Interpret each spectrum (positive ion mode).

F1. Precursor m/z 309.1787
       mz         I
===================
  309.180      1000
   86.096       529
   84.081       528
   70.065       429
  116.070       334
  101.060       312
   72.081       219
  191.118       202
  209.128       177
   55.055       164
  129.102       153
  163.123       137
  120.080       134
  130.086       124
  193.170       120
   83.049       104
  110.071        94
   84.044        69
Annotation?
Likely formula C16H24N2O4 ([M+H]+, ion C16H25N2O4+). It comes off at 89 s.
Fragment ions: 55.055: C4H7+ | 70.065: C4H8N+ | 72.081: C4H10N+ | 83.049: C5H7O+ | 84.044: C4H6NO+ | 84.081: C5H10N+ | 86.096: C5H12N+ | 101.060: C5H9O2+ | 116.070: C5H10NO2+ | 120.080: C8H10N+ | 129.102: C6H13N2O+ | 163.123: C10H15N2+ | 191.118: C11H15N2O+ | 193.170: C12H21N2+ | 209.128: C11H17N2O2+ | 309.180: precursor

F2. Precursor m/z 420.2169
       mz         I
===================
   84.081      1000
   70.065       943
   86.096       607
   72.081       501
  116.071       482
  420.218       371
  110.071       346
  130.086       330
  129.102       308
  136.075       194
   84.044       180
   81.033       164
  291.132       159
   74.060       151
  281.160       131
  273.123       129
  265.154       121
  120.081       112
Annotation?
Likely formula C17H30N4O8 ([M+H]+, ion C17H31N4O8+). The selected precursor is its M+1 isotope peak. It comes off at 90 s.

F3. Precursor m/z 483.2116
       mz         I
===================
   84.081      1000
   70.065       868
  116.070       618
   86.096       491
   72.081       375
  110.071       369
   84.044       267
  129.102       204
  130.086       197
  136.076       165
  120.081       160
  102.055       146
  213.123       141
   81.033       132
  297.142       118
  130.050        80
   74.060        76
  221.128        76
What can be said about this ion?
By mass alone: 130.050 C5H8NO3+, 120.081 C8H10N+, 116.070 C5H10NO2+, 102.055 C4H8NO2+, 86.096 C5H12N+, 84.081 C5H10N+, 84.044 C4H6NO+, 74.060 C3H8NO+, 72.081 C4H10N+, 70.065 C4H8N+. It comes off at 90 s.

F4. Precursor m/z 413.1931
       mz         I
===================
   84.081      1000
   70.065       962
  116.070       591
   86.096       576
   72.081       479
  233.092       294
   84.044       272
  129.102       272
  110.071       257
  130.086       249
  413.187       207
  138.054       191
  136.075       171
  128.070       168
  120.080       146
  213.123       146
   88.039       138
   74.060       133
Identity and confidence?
By mass alone: 120.080 C8H10N+, 116.070 C5H10NO2+, 88.039 C3H6NO2+, 86.096 C5H12N+, 84.081 C5H10N+, 84.044 C4H6NO+, 74.060 C3H8NO+, 72.081 C4H10N+, 70.065 C4H8N+. It comes off at 90 s.

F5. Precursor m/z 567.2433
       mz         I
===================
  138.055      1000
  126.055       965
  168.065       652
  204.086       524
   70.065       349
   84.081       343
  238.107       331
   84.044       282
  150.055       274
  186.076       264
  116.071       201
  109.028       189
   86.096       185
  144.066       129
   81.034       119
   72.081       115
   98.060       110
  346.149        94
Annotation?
Likely formula C23H38N2O14 ([M+H]+, ion C23H39N2O14+). Likely class: Organooxygen compounds. It comes off at 94 s.
Fragment ions: 70.065: C4H8N+ | 72.081: C4H10N+ | 81.034: C5H5O+ | 84.044: C4H6NO+ | 84.081: C5H10N+ | 86.096: C5H12N+ | 98.060: C5H8NO+ | 109.028: C6H5O2+ | 116.071: C5H10NO2+ | 126.055: C6H8NO2+ | 138.055: C7H8NO2+ | 144.066: C6H10NO3+ | 150.055: C8H8NO2+ | 168.065: C8H10NO3+ | 186.076: C8H12NO4+ | 204.086: C8H14NO5+ | 238.107: C12H16NO4+ | 346.149: C15H24NO8+
Possible structures for C23H38N2O14 [M+H]+ (probability): CCCC(=O)OCC1OC(O)C(NC(C)=O)C(OC(C)C(=O)O)C1OC1OC(CO)C(O)C(O)C1NC(C)=O (in silico), p=0.15 | something else, p=0.85

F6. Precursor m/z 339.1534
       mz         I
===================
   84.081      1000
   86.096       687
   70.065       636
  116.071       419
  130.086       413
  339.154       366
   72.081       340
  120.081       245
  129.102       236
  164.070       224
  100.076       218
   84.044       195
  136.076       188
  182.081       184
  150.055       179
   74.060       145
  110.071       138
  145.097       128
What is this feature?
Formula candidates: C16H23N2O6+ 0.53. The first would be C16H22N2O6 as [M+H]+. If C16H23N2O6+: assigned ions: 182.081 C9H12NO3+, 164.070 C9H10NO2+, 150.055 C8H8NO2+, 145.097 C6H13N2O2+, 136.076 C8H10NO+, 129.102 C6H13N2O+, 120.081 C8H10N+, 116.071 C5H10NO2+, 100.076 C5H10NO+, 86.096 C5H12N+, 84.081 C5H10N+, 84.044 C4H6NO+, 74.060 C3H8NO+, 72.081 C4H10N+, 70.065 C4H8N+. Precursor loses C8H13NO5 to 136.076. It comes off at 94 s.

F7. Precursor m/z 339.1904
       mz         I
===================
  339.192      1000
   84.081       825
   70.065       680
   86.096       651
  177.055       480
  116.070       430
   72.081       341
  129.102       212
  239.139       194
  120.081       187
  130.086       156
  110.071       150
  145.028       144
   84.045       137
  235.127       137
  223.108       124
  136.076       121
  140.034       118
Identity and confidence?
Likely formula C17H26N2O5 ([M+H]+, ion C17H27N2O5+). It comes off at 104 s.
Fragment ions: 70.065: C4H8N+ | 72.081: C4H10N+ | 84.045: C4H6NO+ | 84.081: C5H10N+ | 86.096: C5H12N+ | 116.070: C5H10NO2+ | 120.081: C8H10N+ | 129.102: C6H13N2O+ | 136.076: C8H10NO+ | 140.034: C6H6NO3+ | 145.028: C9H5O2+ | 177.055: C10H9O3+ | 223.108: C11H15N2O3+ | 239.139: C12H19N2O3+ | 339.192: precursor

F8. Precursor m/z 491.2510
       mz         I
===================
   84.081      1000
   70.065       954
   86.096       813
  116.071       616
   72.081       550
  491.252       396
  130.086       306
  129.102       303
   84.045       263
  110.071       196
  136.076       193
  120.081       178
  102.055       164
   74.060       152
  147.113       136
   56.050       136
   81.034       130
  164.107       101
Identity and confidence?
By mass alone: 147.113 C6H15N2O2+, 120.081 C8H10N+, 116.071 C5H10NO2+, 102.055 C4H8NO2+, 86.096 C5H12N+, 84.081 C5H10N+, 84.045 C4H6NO+, 74.060 C3H8NO+, 72.081 C4H10N+, 70.065 C4H8N+, 56.050 C3H6N+. It comes off at 114 s.

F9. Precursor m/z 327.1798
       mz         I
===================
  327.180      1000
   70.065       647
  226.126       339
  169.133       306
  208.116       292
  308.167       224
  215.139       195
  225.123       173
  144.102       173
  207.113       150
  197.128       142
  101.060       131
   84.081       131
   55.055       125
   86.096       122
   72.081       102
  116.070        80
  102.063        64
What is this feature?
By mass alone: 116.070 C5H10NO2+, 86.096 C5H12N+, 84.081 C5H10N+, 72.081 C4H10N+, 70.065 C4H8N+, 55.055 C4H7+. It comes off at 118 s.

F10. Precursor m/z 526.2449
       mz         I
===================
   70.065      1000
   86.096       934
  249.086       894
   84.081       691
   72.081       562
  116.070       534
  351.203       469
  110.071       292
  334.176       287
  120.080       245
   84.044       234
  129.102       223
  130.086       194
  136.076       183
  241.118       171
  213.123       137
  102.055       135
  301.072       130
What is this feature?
By mass alone: 136.076 C8H10NO+, 120.080 C8H10N+, 116.070 C5H10NO2+, 102.055 C4H8NO2+, 86.096 C5H12N+, 84.081 C5H10N+, 84.044 C4H6NO+, 72.081 C4H10N+, 70.065 C4H8N+. It comes off at 125 s.

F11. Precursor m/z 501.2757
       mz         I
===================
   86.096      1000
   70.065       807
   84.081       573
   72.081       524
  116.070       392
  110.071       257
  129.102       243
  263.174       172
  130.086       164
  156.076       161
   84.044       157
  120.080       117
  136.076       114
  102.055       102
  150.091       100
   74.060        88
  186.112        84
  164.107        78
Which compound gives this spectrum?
By mass alone: 120.080 C8H10N+, 116.070 C5H10NO2+, 102.055 C4H8NO2+, 86.096 C5H12N+, 84.081 C5H10N+, 84.044 C4H6NO+, 74.060 C3H8NO+, 72.081 C4H10N+, 70.065 C4H8N+. It comes off at 128 s.

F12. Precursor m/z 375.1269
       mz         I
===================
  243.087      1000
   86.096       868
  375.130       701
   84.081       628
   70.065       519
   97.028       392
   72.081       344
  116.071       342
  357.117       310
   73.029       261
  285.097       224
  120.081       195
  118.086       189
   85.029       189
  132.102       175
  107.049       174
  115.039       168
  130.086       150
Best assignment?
Best ion formula, uncertain: C17H19N4O6+. It comes off at 128 s.
Fragment ions: 70.065: C4H8N+ | 72.081: C4H10N+ | 73.029: C3H5O2+ | 84.081: C5H10N+ | 85.029: C4H5O2+ | 86.096: C5H12N+ | 97.028: C5H5O2+ | 107.049: C7H7O+ | 115.039: C5H7O3+ | 116.071: C5H10NO2+ | 118.086: C5H12NO2+ | 120.081: C8H10N+ | 243.087: C12H11N4O2+ | 285.097: C14H13N4O3+ | 357.117: C17H17N4O5+ | 375.130: precursor
Possible structures for C17H18N4O6 [M+H]+ (probability): Vitamin B2 aldehyde, Cc1cc2nc3c(=O)[nH]c(=O)nc-3n(CC(O)C(O)C(O)C=O)c2cc1C, p=0.26 | Cc1cc2nc3c(=O)[nH]c(=O)nc-3n(CC3OC(O)C(O)C3O)c2cc1C, p=0.04 | something else, p=0.70

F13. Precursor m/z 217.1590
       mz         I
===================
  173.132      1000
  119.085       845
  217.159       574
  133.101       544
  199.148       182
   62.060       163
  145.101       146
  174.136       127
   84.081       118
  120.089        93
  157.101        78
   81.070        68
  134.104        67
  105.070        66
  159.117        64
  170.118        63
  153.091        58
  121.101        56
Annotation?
Precursor loses H2O to 199.148. By mass alone: 173.132 C13H17+, 159.117 C12H15+, 157.101 C12H13+, 145.101 C11H13+, 133.101 C10H13+, 119.085 C9H11+, 105.070 C8H9+, 81.070 C6H9+. It comes off at 130 s.

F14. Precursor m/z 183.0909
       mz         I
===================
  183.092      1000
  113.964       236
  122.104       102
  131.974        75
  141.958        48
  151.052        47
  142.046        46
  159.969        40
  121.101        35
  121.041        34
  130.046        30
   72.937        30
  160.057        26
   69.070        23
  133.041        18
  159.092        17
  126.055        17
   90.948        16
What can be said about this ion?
Best ion formula, uncertain: C12H11N2+. This spectrum alone may not be enough to confirm it. It comes off at 132 s.

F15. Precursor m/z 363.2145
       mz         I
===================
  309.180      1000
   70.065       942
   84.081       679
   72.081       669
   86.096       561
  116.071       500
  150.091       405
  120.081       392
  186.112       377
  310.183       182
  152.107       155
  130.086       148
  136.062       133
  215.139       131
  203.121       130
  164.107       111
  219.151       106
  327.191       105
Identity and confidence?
Best ion formula, uncertain: C16H31N2O7+. A better scan would help confirm this. It comes off at 136 s.
Fragment ions: 70.065: C4H8N+ | 72.081: C4H10N+ | 84.081: C5H10N+ | 86.096: C5H12N+ | 116.071: C5H10NO2+ | 120.081: C8H10N+ | 150.091: C9H12NO+ | 152.107: C9H14NO+ | 164.107: C10H14NO+ | 186.112: C9H16NO3+ | 215.139: C10H19N2O3+ | 309.180: C16H25N2O4+ | 327.191: C16H27N2O5+

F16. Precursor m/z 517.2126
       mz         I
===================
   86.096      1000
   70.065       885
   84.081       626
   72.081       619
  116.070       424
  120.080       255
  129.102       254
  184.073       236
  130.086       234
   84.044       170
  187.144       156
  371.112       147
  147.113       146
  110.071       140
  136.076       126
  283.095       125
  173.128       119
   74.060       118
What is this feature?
By mass alone: 120.080 C8H10N+, 116.070 C5H10NO2+, 86.096 C5H12N+, 84.081 C5H10N+, 84.044 C4H6NO+, 74.060 C3H8NO+, 72.081 C4H10N+, 70.065 C4H8N+. It comes off at 140 s.

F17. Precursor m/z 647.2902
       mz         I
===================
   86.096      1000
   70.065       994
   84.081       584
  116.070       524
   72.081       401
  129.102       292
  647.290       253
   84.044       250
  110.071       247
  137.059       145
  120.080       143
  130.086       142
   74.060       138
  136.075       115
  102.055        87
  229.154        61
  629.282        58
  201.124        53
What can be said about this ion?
Formula candidates: C31H43N4O11+ 0.15. By mass alone: 120.080 C8H10N+, 116.070 C5H10NO2+, 102.055 C4H8NO2+, 86.096 C5H12N+, 84.081 C5H10N+, 84.044 C4H6NO+, 74.060 C3H8NO+, 72.081 C4H10N+, 70.065 C4H8N+. It comes off at 142 s.

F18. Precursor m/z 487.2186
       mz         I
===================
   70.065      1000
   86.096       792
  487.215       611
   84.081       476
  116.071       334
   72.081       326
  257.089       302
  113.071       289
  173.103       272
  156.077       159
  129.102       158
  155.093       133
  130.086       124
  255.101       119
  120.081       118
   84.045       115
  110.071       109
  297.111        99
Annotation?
Formula candidates: C24H31N4O7+ 0.14. By mass alone: 120.081 C8H10N+, 116.071 C5H10NO2+, 113.071 C5H9N2O+, 86.096 C5H12N+, 84.081 C5H10N+, 84.045 C4H6NO+, 72.081 C4H10N+, 70.065 C4H8N+. It comes off at 144 s.

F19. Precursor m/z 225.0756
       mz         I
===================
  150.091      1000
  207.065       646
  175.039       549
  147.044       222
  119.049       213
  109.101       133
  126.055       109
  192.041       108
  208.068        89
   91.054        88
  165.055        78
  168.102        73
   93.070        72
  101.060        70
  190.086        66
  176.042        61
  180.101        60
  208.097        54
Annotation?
Composition C11H13O5+; not identified further. It comes off at 147 s.
Fragment ions: 91.054: C7H7+ | 93.070: C7H9+ | 101.060: C5H9O2+ | 109.101: C8H13+ | 119.049: C8H7O+ | 147.044: C9H7O2+ | 165.055: C9H9O3+ | 175.039: C10H7O3+ | 192.041: C10H8O4+• | 207.065: C11H11O4+

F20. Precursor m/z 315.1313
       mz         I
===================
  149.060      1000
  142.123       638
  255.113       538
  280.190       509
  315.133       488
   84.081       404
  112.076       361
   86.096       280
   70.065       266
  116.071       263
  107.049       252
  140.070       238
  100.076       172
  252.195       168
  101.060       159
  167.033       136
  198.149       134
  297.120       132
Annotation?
Best ion formula, uncertain: C17H19N2O4+. Possibly formed in the source. It comes off at 149 s.
Fragment ions: 70.065: C4H8N+ | 84.081: C5H10N+ | 86.096: C5H12N+ | 100.076: C5H10NO+ | 101.060: C5H9O2+ | 107.049: C7H7O+ | 112.076: C6H10NO+ | 116.071: C5H10NO2+ | 140.070: C7H10NO2+ | 149.060: C9H9O2+ | 167.033: C8H7O4+ | 255.113: C15H15N2O2+ | 315.133: precursor

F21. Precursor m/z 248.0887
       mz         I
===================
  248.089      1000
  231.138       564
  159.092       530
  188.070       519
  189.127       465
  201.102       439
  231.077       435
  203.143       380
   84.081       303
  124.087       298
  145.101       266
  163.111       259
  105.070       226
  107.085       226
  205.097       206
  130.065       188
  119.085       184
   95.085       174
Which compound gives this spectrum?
By mass alone: 119.085 C9H11+, 107.085 C8H11+, 105.070 C8H9+, 95.085 C7H11+, 84.081 C5H10N+. It comes off at 149 s.

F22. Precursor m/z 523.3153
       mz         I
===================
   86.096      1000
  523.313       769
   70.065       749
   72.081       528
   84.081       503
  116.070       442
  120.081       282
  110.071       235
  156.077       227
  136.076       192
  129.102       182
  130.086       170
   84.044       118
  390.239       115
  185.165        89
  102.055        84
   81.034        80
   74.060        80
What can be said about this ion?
By mass alone: 120.081 C8H10N+, 116.070 C5H10NO2+, 102.055 C4H8NO2+, 86.096 C5H12N+, 84.081 C5H10N+, 84.044 C4H6NO+, 74.060 C3H8NO+, 72.081 C4H10N+, 70.065 C4H8N+. It comes off at 150 s.

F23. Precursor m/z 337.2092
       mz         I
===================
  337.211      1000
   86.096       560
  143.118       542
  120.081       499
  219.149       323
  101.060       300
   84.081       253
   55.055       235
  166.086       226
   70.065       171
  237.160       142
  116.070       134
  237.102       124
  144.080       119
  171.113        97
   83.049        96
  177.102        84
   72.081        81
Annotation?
Best ion formula, uncertain: C18H29N2O4+. It comes off at 151 s.
Fragment ions: 55.055: C4H7+ | 70.065: C4H8N+ | 72.081: C4H10N+ | 83.049: C5H7O+ | 84.081: C5H10N+ | 86.096: C5H12N+ | 101.060: C5H9O2+ | 116.070: C5H10NO2+ | 120.081: C8H10N+ | 143.118: C7H15N2O+ | 144.080: C10H10N+ | 166.086: C9H12NO2+ | 171.113: C8H15N2O2+ | 177.102: C10H13N2O+ | 219.149: C13H19N2O+ | 237.160: C13H21N2O2+ | 337.211: precursor

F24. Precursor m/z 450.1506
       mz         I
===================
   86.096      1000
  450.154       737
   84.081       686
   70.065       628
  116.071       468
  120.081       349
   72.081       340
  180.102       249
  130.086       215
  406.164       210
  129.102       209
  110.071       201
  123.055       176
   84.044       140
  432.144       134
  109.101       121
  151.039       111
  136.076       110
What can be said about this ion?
Formula candidates: C20H24N3O9+ 0.61. The first would be C20H23N3O9 as [M+H]+. If C20H24N3O9+: peaks explained: 180.102 C10H14NO2+, 151.039 C8H7O3+, 136.076 C8H10NO+, 129.102 C6H13N2O+, 123.055 C6H7N2O+, 120.081 C8H10N+, 116.071 C5H10NO2+, 110.071 C5H8N3+, 109.101 C8H13+, 86.096 C5H12N+, 84.081 C5H10N+, 84.044 C4H6NO+, 72.081 C4H10N+, 70.065 C4H8N+. It comes off at 151 s.

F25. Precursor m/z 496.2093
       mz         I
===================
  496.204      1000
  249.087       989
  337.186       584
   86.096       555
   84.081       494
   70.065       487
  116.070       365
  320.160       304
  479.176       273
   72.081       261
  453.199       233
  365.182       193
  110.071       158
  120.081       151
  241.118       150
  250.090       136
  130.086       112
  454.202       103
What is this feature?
By mass alone: 120.081 C8H10N+, 116.070 C5H10NO2+, 86.096 C5H12N+, 84.081 C5H10N+, 72.081 C4H10N+, 70.065 C4H8N+. It comes off at 156 s.

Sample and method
Species: Mus musculus
MS platform: Q Exactive
Preparation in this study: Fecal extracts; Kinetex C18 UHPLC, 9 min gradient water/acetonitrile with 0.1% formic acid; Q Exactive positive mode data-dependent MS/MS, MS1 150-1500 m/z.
Method: C18 UHPLC, Q Exactive, positive mode
Strain: C57BL/6N
Material: feces
Project: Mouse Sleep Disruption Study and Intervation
